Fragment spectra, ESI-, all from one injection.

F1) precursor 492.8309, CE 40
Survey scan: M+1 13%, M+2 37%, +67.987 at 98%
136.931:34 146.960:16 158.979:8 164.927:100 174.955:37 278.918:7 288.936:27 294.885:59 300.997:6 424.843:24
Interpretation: Likely inorganic or metal-containing ion. It comes off at 11.7 min.

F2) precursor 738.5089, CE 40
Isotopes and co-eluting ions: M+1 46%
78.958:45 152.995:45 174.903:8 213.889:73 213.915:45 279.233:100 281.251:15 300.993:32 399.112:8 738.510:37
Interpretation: The ion is C41H73NO8P-. It comes off at 11.7 min.

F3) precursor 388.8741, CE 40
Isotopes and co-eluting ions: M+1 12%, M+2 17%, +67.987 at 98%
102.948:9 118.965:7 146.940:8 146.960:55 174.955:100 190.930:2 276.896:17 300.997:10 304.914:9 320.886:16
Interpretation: Likely inorganic or metal-containing ion. It comes off at 11.7 min.

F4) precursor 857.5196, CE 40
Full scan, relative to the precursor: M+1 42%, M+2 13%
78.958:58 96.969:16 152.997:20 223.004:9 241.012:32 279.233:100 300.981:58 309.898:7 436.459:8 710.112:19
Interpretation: Tentative composition C45H78O13P-. A better scan would help confirm this. It comes off at 11.7 min.

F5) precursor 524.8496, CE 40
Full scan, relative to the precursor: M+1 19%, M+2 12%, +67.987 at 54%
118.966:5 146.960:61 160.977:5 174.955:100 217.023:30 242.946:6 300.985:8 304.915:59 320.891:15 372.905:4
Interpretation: Likely inorganic or metal-containing ion. It comes off at 11.7 min.

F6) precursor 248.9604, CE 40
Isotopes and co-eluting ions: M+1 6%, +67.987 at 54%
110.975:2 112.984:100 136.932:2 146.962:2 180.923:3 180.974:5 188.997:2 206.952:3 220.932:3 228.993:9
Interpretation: Likely salt cluster ion: C4O4F6Na-. It comes off at 11.7 min.

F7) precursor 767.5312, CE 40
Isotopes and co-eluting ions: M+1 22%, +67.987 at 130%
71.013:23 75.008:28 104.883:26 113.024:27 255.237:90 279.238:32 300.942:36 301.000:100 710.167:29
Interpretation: Not annotated. It comes off at 11.8 min.

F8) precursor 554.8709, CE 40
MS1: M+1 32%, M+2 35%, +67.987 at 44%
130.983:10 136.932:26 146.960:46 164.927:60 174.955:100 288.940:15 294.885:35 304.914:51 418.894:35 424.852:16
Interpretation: Likely inorganic or metal-containing ion. It comes off at 11.8 min.

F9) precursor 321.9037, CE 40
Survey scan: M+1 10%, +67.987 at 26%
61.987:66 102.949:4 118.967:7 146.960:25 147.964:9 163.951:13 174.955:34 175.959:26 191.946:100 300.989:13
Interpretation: Likely inorganic or metal-containing ion. It comes off at 11.7 min.

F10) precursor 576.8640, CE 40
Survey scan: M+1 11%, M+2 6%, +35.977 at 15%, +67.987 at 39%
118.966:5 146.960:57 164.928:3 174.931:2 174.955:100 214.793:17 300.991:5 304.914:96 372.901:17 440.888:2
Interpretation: Likely inorganic or metal-containing ion. It comes off at 11.7 min.

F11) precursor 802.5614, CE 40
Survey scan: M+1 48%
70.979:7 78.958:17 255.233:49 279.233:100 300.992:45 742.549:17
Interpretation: The ion is C43H81NO10P-. A better scan would help confirm this. It comes off at 11.7 min.

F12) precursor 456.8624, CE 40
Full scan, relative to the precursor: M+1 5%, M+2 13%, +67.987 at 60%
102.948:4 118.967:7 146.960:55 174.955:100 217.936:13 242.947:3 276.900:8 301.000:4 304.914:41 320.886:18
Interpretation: Likely inorganic or metal-containing ion. It comes off at 11.7 min.

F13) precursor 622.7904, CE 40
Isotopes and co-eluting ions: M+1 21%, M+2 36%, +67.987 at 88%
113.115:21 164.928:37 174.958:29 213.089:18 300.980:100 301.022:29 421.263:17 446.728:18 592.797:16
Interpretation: Likely inorganic or metal-containing ion. It comes off at 11.8 min.

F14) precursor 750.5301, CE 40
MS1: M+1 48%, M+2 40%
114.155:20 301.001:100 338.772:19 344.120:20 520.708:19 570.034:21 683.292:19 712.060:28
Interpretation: Tentative composition C39H77NO10P-. Much of the strong signal is not assigned to this ion. It comes off at 11.8 min.

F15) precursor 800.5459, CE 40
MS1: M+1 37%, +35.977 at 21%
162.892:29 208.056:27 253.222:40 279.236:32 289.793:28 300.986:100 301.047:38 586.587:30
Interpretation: Tentative composition C43H79NO10P-. It comes off at 11.7 min.

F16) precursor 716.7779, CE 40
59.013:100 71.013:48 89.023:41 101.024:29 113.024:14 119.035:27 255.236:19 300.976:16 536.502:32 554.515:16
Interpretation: No confident match or formula. The spectrum may be mixed. It comes off at 11.7 min.

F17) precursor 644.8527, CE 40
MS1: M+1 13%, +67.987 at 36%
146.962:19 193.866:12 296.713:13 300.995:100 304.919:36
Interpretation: Likely inorganic or metal-containing ion. It comes off at 11.7 min.

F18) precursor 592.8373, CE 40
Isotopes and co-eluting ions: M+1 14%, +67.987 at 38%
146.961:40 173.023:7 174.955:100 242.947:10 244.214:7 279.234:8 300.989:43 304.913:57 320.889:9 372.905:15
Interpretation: Likely inorganic or metal-containing ion. It comes off at 11.8 min.

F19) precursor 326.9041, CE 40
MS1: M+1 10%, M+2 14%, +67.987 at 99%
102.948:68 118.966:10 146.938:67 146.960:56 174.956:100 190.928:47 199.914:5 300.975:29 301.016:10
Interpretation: Likely inorganic or metal-containing ion. It comes off at 11.8 min.

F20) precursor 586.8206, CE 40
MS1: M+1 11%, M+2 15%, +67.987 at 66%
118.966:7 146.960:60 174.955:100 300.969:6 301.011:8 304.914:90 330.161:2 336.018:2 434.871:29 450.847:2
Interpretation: Likely inorganic or metal-containing ion. It comes off at 11.7 min.

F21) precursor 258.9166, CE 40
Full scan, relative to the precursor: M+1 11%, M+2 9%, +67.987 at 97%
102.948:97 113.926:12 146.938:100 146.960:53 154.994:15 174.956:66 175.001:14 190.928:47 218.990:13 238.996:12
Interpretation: Likely inorganic or metal-containing ion. It comes off at 11.7 min.

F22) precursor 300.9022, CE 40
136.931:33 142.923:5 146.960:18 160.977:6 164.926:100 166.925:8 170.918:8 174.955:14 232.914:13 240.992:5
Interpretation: Likely inorganic or metal-containing ion. The spectrum may be mixed. It comes off at 11.8 min.

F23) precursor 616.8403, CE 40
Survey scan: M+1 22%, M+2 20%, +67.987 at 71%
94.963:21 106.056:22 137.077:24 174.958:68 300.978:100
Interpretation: Likely inorganic or metal-containing ion. It comes off at 11.8 min.

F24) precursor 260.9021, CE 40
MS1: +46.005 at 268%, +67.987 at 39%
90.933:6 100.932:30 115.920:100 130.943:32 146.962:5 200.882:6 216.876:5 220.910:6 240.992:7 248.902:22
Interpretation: Likely inorganic or metal-containing ion. It comes off at 11.7 min.

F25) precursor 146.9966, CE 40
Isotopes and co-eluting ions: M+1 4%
90.971:13 99.084:10 118.965:100[C2ClN2O2-] 132.982:23
Interpretation: Tentative composition C4H4ClN2O2-. A better scan would help confirm this. It comes off at 11.7 min.

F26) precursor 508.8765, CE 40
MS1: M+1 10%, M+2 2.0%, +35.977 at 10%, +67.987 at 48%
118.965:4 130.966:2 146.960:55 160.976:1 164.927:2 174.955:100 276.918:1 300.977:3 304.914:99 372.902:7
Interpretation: Likely inorganic or metal-containing ion. It comes off at 11.8 min.

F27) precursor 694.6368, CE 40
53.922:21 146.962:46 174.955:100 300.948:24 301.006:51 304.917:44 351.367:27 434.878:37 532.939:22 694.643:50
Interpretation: Tentative composition C43H84NO5-. A better scan would help confirm this. Much of the strong signal is not assigned to this ion. The spectrum may be mixed. It comes off at 11.7 min.

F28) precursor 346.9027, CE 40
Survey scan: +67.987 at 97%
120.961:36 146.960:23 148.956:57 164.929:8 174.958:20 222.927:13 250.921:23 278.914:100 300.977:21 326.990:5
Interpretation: Likely inorganic or metal-containing ion. It comes off at 11.7 min.

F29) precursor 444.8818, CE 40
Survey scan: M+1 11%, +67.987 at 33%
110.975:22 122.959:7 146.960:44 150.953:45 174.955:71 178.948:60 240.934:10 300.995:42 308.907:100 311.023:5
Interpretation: Likely inorganic or metal-containing ion. It comes off at 11.7 min.

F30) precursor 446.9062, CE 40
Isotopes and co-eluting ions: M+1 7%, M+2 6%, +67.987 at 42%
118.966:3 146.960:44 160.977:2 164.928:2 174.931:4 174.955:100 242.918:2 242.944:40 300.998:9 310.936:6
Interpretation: Likely inorganic or metal-containing ion. It comes off at 11.7 min.

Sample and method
Sample origin: Triticum aestivum
Mass spectrometer: Thermo Q Exactive HF-X Orbitrap
Extract: 80% methanol
Method: negative polarity, C18
Material: grain
Strain: Zhengmai 7698
Sample metadata: cultivar: ZM7698; chromatography: Reversed phase; Thermo Hypersil GOLD C18 (100 x 2.1mm, 1.9um)
Data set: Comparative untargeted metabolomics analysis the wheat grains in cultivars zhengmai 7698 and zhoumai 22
